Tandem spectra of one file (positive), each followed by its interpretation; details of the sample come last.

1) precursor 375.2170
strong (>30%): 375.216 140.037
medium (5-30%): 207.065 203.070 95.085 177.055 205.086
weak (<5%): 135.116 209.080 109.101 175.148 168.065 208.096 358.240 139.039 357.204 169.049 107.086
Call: Neutral losses: H2O to 357.204. Small ions: 135.116 C10H15+, 109.101 C8H13+, 107.086 C8H11+, 95.085 C7H11+. No confident formula. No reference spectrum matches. Eluted at 7.5 min.

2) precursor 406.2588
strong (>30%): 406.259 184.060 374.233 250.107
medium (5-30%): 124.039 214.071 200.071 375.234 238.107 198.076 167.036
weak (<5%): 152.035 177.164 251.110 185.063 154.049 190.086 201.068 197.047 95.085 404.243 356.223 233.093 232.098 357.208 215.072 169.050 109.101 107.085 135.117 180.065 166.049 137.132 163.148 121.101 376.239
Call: Neutral losses: CH4O to 374.233. Tentative formulas, best first: C23H36NO5+ 0.67. Assuming C23H36NO5+: fragment formulas: 374.233 C22H32NO4+, 356.223 C22H30NO3+, 250.107 C13H16NO4+, 238.107 C12H16NO4+, 232.098 C13H14NO3+, 214.071 C9H12NO5+, 201.068 C16H9+, 200.071 C12H10NO2+, 198.076 C9H12NO4+, 190.086 C11H12NO2+, 184.060 C8H10NO4+, 169.050 C8H9O4+, 154.049 C7H8NO3+, 152.035 C7H6NO3+, 124.039 C6H6NO2+, 95.085 C7H11+. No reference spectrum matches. Eluted at 7.8 min.

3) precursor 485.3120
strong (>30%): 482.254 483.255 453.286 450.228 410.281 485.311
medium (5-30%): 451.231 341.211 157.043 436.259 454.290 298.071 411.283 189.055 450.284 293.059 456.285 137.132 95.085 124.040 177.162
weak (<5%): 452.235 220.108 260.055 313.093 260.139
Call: Neutral losses: CH4O to 453.286, C2H5NO2 to 410.281. Small ions: 124.040 C6H6NO2+, 95.085 C7H11+. No confident formula. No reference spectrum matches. Eluted at 7.8 min.

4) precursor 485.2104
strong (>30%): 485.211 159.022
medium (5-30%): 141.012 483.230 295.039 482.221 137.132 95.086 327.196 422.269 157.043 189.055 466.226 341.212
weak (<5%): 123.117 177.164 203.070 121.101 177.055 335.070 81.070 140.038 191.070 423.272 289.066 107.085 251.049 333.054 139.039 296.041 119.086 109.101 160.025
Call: Small ions: 123.117 C9H15+, 121.101 C9H13+, 119.086 C9H11+, 109.101 C8H13+, 107.085 C8H11+, 95.086 C7H11+, 81.070 C6H9+. No confident formula. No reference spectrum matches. Eluted at 7.6 min.

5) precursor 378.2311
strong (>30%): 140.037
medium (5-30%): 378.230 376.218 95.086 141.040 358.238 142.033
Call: Best ion formula, uncertain: C18H36NO5S+. Eluted at 7.6 min.
Assigned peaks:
  m/z 95.086 C7H11+
  m/z 140.037 C3H10NO3S+
  m/z 142.033 C6H8NOS+
  m/z 378.230 C18H36NO5S+ (precursor)

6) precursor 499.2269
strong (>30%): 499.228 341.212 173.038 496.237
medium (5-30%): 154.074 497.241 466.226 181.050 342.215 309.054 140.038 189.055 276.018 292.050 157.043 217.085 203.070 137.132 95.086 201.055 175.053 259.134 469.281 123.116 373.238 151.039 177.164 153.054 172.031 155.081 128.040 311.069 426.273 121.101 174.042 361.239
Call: Small ions: 123.116 C9H15+, 121.101 C9H13+, 95.086 C7H11+. No confident formula. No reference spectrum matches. Eluted at 7.6 min.

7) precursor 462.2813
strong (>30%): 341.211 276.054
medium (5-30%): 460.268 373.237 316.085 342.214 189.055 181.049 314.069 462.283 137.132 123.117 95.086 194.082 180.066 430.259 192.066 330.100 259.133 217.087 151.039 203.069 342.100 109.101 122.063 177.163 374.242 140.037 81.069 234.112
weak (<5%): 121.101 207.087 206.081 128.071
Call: Small ions: 123.117 C9H15+, 109.101 C8H13+, 95.086 C7H11+, 81.069 C6H9+. No confident formula. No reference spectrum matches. Eluted at 7.8 min.

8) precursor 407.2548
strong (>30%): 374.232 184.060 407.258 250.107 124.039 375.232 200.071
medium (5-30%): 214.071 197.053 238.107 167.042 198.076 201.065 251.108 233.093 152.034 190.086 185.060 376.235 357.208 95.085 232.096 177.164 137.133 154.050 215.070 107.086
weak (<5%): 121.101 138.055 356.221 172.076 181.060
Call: Small ions: 107.086 C8H11+, 95.085 C7H11+. Tentative formulas, best first: C22H35N2O5+ 0.10. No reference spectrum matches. Eluted at 7.8 min.

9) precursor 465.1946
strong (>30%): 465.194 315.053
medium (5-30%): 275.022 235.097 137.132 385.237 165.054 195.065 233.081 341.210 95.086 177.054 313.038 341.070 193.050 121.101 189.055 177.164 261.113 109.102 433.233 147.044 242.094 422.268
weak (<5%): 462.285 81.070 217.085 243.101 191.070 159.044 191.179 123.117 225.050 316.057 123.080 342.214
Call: Neutral losses: SO3 to 385.237. Small ions: 123.117 C9H15+, 121.101 C9H13+, 109.102 C8H13+, 95.086 C7H11+, 81.070 C6H9+. Tentative formulas, best first: C24H33O7S+ 0.25. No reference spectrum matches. Eluted at 7.6 min.

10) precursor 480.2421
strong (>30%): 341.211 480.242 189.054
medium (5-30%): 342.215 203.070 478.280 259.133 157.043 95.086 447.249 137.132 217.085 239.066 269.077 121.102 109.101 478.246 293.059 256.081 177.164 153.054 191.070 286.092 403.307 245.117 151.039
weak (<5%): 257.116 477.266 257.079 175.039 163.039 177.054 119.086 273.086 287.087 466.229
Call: Small ions: 121.102 C9H13+, 109.101 C8H13+, 95.086 C7H11+. No confident formula. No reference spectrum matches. Eluted at 7.5 min.

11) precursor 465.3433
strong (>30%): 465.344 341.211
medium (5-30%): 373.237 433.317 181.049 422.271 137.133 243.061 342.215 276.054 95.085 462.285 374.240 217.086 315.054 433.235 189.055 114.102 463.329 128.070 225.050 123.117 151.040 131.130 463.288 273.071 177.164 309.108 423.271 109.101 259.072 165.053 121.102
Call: Neutral losses: CH4O to 433.317. Small ions: 131.130 C5H15N4+, 123.117 C9H15+, 121.102 C9H13+, 109.101 C8H13+, 95.085 C7H11+. No confident formula. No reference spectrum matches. Eluted at 7.7 min.

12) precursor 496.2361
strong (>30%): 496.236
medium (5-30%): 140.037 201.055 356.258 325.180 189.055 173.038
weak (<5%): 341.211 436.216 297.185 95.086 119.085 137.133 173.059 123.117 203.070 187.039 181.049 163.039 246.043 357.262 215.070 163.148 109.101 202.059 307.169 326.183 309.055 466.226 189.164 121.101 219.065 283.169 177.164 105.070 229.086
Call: Likely formula C25H37NO7S ([M+H]+, ion C25H38NO7S+). Another ion of the same compound would help confirm this. Eluted at 7.7 min.
Assigned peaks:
  m/z 95.086 C7H11+
  m/z 105.070 C8H9+
  m/z 109.101 C8H13+
  m/z 119.085 C9H11+
  m/z 121.101 C9H13+
  m/z 123.117 C9H15+
  m/z 140.037 C3H10NO3S+
  m/z 163.039 C9H7O3+
  m/z 163.148 C12H19+
  m/z 173.059 C11H9O2+
  m/z 181.049 C9H9O4+
  m/z 187.039 C11H7O3+
  m/z 189.055 C11H9O3+
  m/z 189.164 C14H21+
  m/z 201.055 C12H9O3+
  m/z 203.070 C12H11O3+
  m/z 215.070 C13H11O3+
  m/z 219.065 C12H11O4+
  m/z 229.086 C14H13O3+
  m/z 246.043 C9H12NO5S+
  m/z 283.169 C19H23O2+
  m/z 297.185 C20H25O2+
  m/z 436.216 C23H34NO5S+
  m/z 466.226 C24H36NO6S+
  m/z 496.236 C25H38NO7S+ (precursor)

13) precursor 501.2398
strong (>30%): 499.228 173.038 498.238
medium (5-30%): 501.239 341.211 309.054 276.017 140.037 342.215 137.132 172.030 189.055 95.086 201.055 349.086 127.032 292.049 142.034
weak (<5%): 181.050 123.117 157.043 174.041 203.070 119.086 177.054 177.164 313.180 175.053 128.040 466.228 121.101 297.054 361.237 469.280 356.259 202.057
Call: Small ions: 95.086 C7H11+. No confident formula. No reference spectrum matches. Eluted at 7.7 min.

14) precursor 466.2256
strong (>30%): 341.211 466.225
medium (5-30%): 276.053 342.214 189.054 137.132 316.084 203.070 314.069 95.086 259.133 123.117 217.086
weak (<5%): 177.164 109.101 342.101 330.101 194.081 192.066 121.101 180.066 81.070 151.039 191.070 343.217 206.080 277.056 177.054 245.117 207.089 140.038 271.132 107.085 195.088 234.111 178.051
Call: Small ions: 123.117 C9H15+, 95.086 C7H11+. Tentative formulas, best first: C27H33ClN3O2+ 0.23. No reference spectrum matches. Eluted at 7.8 min.

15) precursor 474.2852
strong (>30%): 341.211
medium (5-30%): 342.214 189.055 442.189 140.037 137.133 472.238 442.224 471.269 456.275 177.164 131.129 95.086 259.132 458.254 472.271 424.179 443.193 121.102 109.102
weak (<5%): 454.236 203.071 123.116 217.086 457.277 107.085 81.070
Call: Best ion formula, uncertain: C27H40NO6+. Eluted at 7.6 min.
Assigned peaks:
  m/z 81.070 C6H9+
  m/z 95.086 C7H11+
  m/z 107.085 C8H11+
  m/z 109.102 C8H13+
  m/z 121.102 C9H13+
  m/z 123.116 C9H15+
  m/z 189.055 C11H9O3+
  m/z 203.071 C12H11O3+
  m/z 217.086 C13H13O3+
  m/z 259.132 C16H19O3+
  m/z 341.211 C22H29O3+
  m/z 456.275 C27H38NO5+
  m/z 458.254 C26H36NO6+

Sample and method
Organism: Ircinia (sponge)
This injection: method: C18 reversed phase, positive ESI, Bruker ImpactII Qq-TOF; setting: Solomon Islands; extract: dichloromethane-methanol (1:1); material: frozen sponge tissue
Project: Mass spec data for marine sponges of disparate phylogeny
